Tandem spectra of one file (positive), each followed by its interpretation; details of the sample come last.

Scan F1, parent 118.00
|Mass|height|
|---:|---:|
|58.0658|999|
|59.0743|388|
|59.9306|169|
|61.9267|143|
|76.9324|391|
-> Reads as inorganic or metal-containing ion. A better scan would help confirm this. tR 843 s.

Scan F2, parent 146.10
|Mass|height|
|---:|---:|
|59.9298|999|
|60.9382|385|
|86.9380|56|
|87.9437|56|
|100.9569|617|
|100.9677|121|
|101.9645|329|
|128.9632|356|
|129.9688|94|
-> Reads as inorganic or metal-containing ion. tR 842 s.

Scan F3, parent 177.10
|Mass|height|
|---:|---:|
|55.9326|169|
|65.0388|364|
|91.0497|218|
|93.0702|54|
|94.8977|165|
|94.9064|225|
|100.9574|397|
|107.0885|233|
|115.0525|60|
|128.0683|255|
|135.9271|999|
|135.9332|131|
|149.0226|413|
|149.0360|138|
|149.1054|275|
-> Unknown. tR 842 s.

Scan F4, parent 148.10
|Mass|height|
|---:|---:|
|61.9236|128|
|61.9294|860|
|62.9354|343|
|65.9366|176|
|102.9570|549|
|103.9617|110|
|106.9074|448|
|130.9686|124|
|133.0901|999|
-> Reads as inorganic or metal-containing ion. A better scan would help confirm this. tR 842 s.

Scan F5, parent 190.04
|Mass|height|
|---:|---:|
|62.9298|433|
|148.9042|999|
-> Reads as inorganic or metal-containing ion. A better scan would help confirm this. tR 842 s.

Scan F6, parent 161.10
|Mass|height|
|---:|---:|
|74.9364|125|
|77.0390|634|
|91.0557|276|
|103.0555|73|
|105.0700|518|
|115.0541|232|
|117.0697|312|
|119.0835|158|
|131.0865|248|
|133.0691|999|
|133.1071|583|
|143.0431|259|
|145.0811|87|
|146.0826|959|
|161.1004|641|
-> No annotation. tR 842 s.

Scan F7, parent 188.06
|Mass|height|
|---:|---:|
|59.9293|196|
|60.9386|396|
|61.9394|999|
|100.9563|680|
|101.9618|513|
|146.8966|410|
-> Reads as inorganic or metal-containing ion. A better scan would help confirm this. tR 841 s.

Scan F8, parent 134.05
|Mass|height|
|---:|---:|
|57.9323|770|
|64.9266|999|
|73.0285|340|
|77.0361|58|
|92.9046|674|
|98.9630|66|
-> Reads as inorganic or metal-containing ion. tR 842 s.

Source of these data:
Species: Mus musculus
Mass spectrometer: ABI Sciex 5600 TripleTOF
Run details: material: serum; genotype: wild type; treatment: untreated control; chromatography: Reversed phase; ACQUITY UPLC BEH C18 (100 x 2.1mm,1.7um)
Study: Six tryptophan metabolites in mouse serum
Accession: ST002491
